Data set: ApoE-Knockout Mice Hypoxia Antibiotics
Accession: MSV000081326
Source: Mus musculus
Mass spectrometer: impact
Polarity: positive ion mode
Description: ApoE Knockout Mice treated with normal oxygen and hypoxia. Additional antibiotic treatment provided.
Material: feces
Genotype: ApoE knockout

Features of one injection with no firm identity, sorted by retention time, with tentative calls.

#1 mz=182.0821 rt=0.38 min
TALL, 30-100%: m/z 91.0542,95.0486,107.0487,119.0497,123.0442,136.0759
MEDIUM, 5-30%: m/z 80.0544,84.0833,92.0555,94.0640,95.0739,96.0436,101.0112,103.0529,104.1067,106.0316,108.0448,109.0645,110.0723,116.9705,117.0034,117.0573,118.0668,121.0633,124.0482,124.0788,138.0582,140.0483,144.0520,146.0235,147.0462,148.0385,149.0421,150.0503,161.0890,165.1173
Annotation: Likely Tyrosine, NC(Cc1ccc(O)cc1)C(=O)O (C9H11NO3, [M+H]+). Class: Carboxylic acids and derivatives.
Peak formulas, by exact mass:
m/z 91.0542 C7H7+ benzyl/tropylium
m/z 94.0640 C6H8N+ (C3H4O3 lost)
m/z 95.0486 C6H7O+ (piece *c1ccc(O)cc1)
m/z 96.0436 C5H6NO+ (C4H6O2 lost)
m/z 107.0487 C7H7O+ hydroxybenzyl
m/z 108.0448 C6H6NO+ (C3H6O2 lost)
m/z 109.0645 C7H9O+ (piece *Cc1ccc(O)cc1)
m/z 119.0497 C8H7O+ (CH5NO2 lost)
m/z 123.0442 C7H7O2+ (C2H5NO lost)
m/z 136.0759 C8H10NO+ tyrosine immonium
m/z 148.0385 C8H6NO2+ (CH6O lost)
Structure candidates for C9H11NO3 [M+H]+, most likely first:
Tyrosine, NC(Cc1ccc(O)cc1)C(=O)O (83%)
none of these (17%)

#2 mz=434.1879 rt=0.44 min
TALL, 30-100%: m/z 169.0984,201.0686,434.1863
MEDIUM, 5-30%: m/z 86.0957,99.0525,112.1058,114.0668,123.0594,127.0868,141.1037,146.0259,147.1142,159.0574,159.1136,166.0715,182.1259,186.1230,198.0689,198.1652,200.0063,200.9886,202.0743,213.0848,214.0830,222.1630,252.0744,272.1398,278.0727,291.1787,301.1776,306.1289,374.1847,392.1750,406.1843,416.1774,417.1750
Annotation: C17H32N5O4S2+; most likely C17H31N5O4S2 as [M+H]+. No structure assigned. A better scan would help confirm this.
Peak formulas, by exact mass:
m/z 86.0957 C5H12N+
m/z 114.0668 C4H8N3O+
m/z 123.0594 C3H11N2OS+
m/z 127.0868 C6H11N2O+
m/z 146.0259 C5H8NO2S+
m/z 186.1230 C8H16N3O2+
m/z 198.0689 C8H12N3OS+
m/z 200.0063 C5H6N5S2+
m/z 200.9886 C5H5N4OS2+
m/z 213.0848 C7H11N5O3+•
m/z 214.0830 C8H12N3O4+
m/z 222.1630 C9H24N3OS+
m/z 278.0727 C8H16N5O2S2+
m/z 301.1776 C15H29N2S2+
m/z 306.1289 C12H24N3O2S2+
m/z 374.1847 C15H28N5O4S+ (C2H4S lost)
m/z 416.1774 C17H30N5O3S2+ (H2O lost)
m/z 434.1863 C17H32N5O4S2+ (precursor)

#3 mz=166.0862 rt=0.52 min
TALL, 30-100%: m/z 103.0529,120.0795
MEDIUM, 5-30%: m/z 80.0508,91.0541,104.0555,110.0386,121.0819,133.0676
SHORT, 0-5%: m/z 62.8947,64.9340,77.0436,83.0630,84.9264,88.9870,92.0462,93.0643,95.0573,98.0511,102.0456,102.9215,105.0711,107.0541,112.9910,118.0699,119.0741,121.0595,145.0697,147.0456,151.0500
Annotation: Ion formula C9H12NO2+; adduct and structure open. A better scan would help confirm this.

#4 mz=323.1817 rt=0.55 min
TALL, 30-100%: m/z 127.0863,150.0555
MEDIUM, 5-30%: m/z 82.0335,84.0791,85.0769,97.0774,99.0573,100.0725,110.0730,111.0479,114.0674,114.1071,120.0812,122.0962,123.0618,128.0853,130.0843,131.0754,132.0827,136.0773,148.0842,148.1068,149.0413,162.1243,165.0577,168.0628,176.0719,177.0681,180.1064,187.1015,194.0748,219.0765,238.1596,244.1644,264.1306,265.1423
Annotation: By mass alone: 148.1068 C5H14N3O2+, 122.0962 C8H12N+, 120.0812 C8H10N+. No confident formula. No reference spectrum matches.

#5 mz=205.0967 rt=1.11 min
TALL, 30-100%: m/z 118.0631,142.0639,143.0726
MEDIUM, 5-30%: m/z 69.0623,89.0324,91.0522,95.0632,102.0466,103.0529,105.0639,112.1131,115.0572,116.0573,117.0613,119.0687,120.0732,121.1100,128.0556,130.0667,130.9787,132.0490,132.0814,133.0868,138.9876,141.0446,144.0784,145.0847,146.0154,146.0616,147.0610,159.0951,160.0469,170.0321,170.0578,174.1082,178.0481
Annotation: Ion formula C11H13N2O2+; adduct and structure open. A better scan would help confirm this. Much of the strong signal is not assigned to this ion.

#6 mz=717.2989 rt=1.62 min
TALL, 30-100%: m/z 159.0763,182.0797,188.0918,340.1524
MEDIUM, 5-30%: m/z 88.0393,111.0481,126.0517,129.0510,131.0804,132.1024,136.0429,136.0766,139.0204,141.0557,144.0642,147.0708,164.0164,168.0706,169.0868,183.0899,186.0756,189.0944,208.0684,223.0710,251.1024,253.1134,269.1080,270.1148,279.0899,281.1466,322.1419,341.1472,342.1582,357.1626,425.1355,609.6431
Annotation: By mass alone: 132.1024 C6H14NO2+, 131.0804 C5H11N2O2+, 88.0393 C3H6NO2+. No confident formula. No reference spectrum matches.

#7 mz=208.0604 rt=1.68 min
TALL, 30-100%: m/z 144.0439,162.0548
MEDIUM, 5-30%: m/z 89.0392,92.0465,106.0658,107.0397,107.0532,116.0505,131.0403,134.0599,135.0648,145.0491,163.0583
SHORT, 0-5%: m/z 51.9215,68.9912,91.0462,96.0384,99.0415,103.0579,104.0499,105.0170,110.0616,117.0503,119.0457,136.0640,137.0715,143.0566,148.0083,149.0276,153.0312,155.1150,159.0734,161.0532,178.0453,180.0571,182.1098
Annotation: Ion formula C10H10NO4+; adduct and structure open. A better scan would help confirm this.
Peak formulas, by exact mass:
m/z 89.0392 C7H5+
m/z 106.0658 C7H8N+
m/z 134.0599 C8H8NO+ (C2H2O3 lost)
m/z 144.0439 C9H6NO+ (CH2O2 + H2O lost)
m/z 162.0548 C9H8NO2+ (CH2O2 lost)

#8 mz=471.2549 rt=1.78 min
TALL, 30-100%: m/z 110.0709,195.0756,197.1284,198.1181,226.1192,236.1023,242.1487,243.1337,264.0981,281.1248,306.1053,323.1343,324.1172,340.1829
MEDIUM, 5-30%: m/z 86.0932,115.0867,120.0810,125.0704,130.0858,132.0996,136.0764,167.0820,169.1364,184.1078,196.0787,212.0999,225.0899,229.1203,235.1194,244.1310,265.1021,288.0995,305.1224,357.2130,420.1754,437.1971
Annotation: C20H35N6O7+; most likely C20H34N6O7 as [M+H]+. No structure assigned.
Peak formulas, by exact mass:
m/z 110.0709 C5H8N3+
m/z 115.0867 C5H11N2O+
m/z 120.0810 C8H10N+
m/z 125.0704 C6H9N2O+
m/z 130.0858 C6H12NO2+
m/z 136.0764 C8H10NO+
m/z 167.0820 C8H11N2O2+
m/z 184.1078 C8H14N3O2+
m/z 195.0756 C9H11N2O3+
m/z 197.1284 C10H17N2O2+
m/z 225.0899 C15H13O2+
m/z 235.1194 C11H15N4O2+
m/z 236.1023 C11H14N3O3+
m/z 242.1487 C11H20N3O3+
m/z 264.0981 C12H14N3O4+
m/z 265.1021 C9H17N2O7+
m/z 281.1248 C12H17N4O4+
m/z 305.1224 C11H19N3O7+•
m/z 306.1053 C9H16N5O7+
m/z 323.1343 C14H19N4O5+
m/z 324.1172 C14H18N3O6+
m/z 340.1829 C11H26N5O7+
m/z 357.2130 C16H29N4O5+
Structure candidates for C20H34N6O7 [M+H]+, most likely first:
CC(C)CC(NC(=O)C(CCC(N)=O)NC(=O)C1CCCN1C(=O)C(N)CC(N)=O)C(=O)O (in silico) (12%)
CCC(C)C(NC(=O)C(CCC(N)=O)NC(=O)C1CCCN1C(=O)C(N)CC(N)=O)C(=O)O (in silico) (7%)
none of these (81%)

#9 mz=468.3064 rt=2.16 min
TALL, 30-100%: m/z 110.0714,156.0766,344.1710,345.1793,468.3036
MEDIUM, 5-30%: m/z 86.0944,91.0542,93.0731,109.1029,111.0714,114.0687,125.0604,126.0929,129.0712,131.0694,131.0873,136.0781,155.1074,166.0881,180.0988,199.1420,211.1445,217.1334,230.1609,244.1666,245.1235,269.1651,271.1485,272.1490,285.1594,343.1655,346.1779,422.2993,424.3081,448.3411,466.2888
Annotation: Best ion formula, uncertain: C24H42N3O6+. A better scan would help confirm this.

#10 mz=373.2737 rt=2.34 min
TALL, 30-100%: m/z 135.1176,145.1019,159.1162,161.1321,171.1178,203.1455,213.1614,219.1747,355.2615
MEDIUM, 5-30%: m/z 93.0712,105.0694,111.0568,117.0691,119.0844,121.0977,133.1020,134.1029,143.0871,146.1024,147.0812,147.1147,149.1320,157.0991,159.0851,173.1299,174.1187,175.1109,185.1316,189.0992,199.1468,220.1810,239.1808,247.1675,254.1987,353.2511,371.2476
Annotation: Ion formula C24H37O3+; adduct and structure open.

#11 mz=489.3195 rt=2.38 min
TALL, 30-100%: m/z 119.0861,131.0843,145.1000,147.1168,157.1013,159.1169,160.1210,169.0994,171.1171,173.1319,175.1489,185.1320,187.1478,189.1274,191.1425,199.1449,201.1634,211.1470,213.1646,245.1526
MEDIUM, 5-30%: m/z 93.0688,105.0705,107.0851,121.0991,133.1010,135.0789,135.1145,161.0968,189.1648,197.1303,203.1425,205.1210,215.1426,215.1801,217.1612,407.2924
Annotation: Best ion formula, uncertain: C29H45O6+.
Peak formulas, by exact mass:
m/z 93.0688 C7H9+
m/z 105.0705 C8H9+
m/z 107.0851 C8H11+
m/z 119.0861 C9H11+
m/z 131.0843 C10H11+
m/z 133.1010 C10H13+
m/z 145.1000 C11H13+
m/z 147.1168 C11H15+
m/z 157.1013 C12H13+
m/z 159.1169 C12H15+
m/z 161.0968 C11H13O+
m/z 171.1171 C13H15+
m/z 173.1319 C13H17+
m/z 175.1489 C13H19+
m/z 185.1320 C14H17+
m/z 187.1478 C14H19+
m/z 189.1274 C13H17O+
m/z 191.1425 C13H19O+
m/z 201.1634 C15H21+
m/z 203.1425 C14H19O+
m/z 205.1210 C13H17O2+
m/z 211.1470 C16H19+
m/z 213.1646 C16H21+
m/z 215.1426 C15H19O+
m/z 215.1801 C16H23+
m/z 245.1526 C16H21O2+
m/z 407.2924 C28H39O2+ (CH6O4 lost)

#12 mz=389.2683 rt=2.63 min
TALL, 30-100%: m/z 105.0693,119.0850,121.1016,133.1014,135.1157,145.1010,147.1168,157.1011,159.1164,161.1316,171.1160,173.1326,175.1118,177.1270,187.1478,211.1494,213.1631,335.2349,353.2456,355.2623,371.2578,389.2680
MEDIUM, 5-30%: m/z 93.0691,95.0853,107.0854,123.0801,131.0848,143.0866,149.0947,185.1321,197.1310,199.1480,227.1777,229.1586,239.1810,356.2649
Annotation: Ion formula C24H37O4+; adduct and structure open. Class: Steroids and steroid derivatives.
Peak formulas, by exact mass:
m/z 93.0691 C7H9+
m/z 95.0853 C7H11+
m/z 105.0693 C8H9+
m/z 107.0854 C8H11+
m/z 119.0850 C9H11+
m/z 121.1016 C9H13+
m/z 123.0801 C8H11O+
m/z 131.0848 C10H11+
m/z 133.1014 C10H13+
m/z 135.1157 C10H15+
m/z 145.1010 C11H13+
m/z 147.1168 C11H15+
m/z 157.1011 C12H13+
m/z 159.1164 C12H15+
m/z 161.1316 C12H17+
m/z 171.1160 C13H15+
m/z 173.1326 C13H17+
m/z 175.1118 C12H15O+
m/z 177.1270 C12H17O+
m/z 185.1321 C14H17+
m/z 187.1478 C14H19+
m/z 197.1310 C15H17+
m/z 199.1480 C15H19+
m/z 213.1631 C16H21+
m/z 227.1777 C17H23+
m/z 229.1586 C16H21O+
m/z 335.2349 C24H31O+ (3 H2O lost)
m/z 353.2456 C24H33O2+ (2 H2O lost)
m/z 371.2578 C24H35O3+ (H2O lost)
m/z 389.2680 C24H37O4+ (precursor)

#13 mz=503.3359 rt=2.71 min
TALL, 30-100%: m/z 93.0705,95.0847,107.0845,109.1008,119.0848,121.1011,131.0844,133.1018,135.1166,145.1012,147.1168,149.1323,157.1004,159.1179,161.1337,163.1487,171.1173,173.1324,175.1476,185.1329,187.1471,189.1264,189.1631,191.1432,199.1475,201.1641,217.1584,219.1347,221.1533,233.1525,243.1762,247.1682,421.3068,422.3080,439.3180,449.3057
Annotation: Likely ilexgeninA, CC1CCC2(C(=O)O)CCC3(C)C(=CCC4C5(C)CCC(O)C(C)(C(=O)O)C5CCC43C)C2C1(C)O or a close isomer (C30H46O6, [M+H]+). Class: Prenol lipids.
Peak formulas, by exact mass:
m/z 93.0705 C7H9+
m/z 95.0847 C7H11+
m/z 107.0845 C8H11+
m/z 109.1008 C8H13+
m/z 119.0848 C9H11+
m/z 121.1011 C9H13+
m/z 131.0844 C10H11+
m/z 133.1018 C10H13+
m/z 135.1166 C10H15+
m/z 145.1012 C11H13+
m/z 147.1168 C11H15+
m/z 149.1323 C11H17+
m/z 157.1004 C12H13+
m/z 163.1487 C12H19+
m/z 171.1173 C13H15+
m/z 173.1324 C13H17+
m/z 175.1476 C13H19+
m/z 185.1329 C14H17+
m/z 187.1471 C14H19+
m/z 189.1264 C13H17O+
m/z 189.1631 C14H21+
m/z 191.1432 C13H19O+
m/z 199.1475 C15H19+
m/z 201.1641 C15H21+
m/z 217.1584 C15H21O+
m/z 221.1533 C14H21O2+
m/z 233.1525 C15H21O2+
m/z 247.1682 C16H23O2+
m/z 421.3068 C29H41O2+ (CH6O4 lost)
m/z 439.3180 C29H43O3+ (CH2O2 + H2O lost)
m/z 449.3057 C30H41O3+ (3 H2O lost)
Structure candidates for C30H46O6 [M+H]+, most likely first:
ilexgeninA, CC1CCC2(C(=O)O)CCC3(C)C(=CCC4C5(C)CCC(O)C(C)(C(=O)O)C5CCC43C)C2C1(C)O (11%)
16-Hydroxygypsogenic acid, CC1(C)CCC2(C(=O)O)C(O)CC3(C)C(=CCC4C5(C)CCC(O)C(C)(C(=O)O)C5CCC43C)C2C1 (5%)
none of these (84%)

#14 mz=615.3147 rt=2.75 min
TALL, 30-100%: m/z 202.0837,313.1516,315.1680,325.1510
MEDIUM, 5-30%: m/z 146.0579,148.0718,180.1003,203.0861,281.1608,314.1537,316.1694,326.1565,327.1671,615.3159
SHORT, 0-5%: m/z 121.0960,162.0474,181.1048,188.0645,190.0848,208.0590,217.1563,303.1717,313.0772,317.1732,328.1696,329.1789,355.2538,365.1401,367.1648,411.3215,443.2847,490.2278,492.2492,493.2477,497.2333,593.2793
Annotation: Tentatively Urobilinogen, CCC1=C(C)C(Cc2[nH]c(Cc3[nH]c(CC4NC(=O)C(C)=C4CC)c(C)c3CCC(=O)O)c(CCC(=O)O)c2C)NC1=O (C33H44N4O6, [M+Na]+). Class: Tetrapyrroles and derivatives.
Peak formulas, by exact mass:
m/z 146.0579 C7H9NNaO+
m/z 148.0718 C4H10N3O3+
m/z 202.0837 C10H13NNaO2+
m/z 490.2278 C26H33N3NaO5+
m/z 615.3159 C33H44N4NaO6+ (precursor)
Structure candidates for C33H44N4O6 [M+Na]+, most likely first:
Urobilinogen, CCC1=C(C)C(Cc2[nH]c(Cc3[nH]c(CC4NC(=O)C(C)=C4CC)c(C)c3CCC(=O)O)c(CCC(=O)O)c2C)NC1=O (56%)
CCC1=C(C)C(Cc2[nH]c(Cc3[nH]c(CC4NC(=O)C(CC)=C4C)c(C)c3CCC(=O)O)c(CCC(=O)O)c2C)NC1=O (16%)
none of these (28%)

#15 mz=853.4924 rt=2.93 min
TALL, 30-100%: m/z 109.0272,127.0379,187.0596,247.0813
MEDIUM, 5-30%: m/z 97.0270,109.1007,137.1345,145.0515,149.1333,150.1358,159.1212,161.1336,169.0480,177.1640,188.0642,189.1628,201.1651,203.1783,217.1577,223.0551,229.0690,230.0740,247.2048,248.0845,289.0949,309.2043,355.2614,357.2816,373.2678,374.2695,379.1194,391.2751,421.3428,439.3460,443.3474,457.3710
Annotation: Best ion formula, uncertain: C45H73O15+.
Peak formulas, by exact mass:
m/z 109.0272 C6H5O2+
m/z 109.1007 C8H13+
m/z 127.0379 C6H7O3+
m/z 177.1640 C13H21+
m/z 187.0596 C8H11O5+
m/z 189.1628 C14H21+
m/z 203.1783 C15H23+
m/z 217.1577 C15H21O+
m/z 229.0690 C10H13O6+
m/z 247.0813 C10H15O7+
m/z 247.2048 C17H27O+
m/z 309.2043 C18H29O4+
m/z 355.2614 C24H35O2+

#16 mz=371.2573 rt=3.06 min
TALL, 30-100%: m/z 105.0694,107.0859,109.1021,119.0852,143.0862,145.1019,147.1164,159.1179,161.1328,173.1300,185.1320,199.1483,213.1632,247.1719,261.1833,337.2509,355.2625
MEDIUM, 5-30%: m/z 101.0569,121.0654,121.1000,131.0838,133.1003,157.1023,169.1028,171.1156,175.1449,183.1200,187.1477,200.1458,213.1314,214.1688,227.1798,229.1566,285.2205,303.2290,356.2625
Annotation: Ion formula C24H35O3+; adduct and structure open.
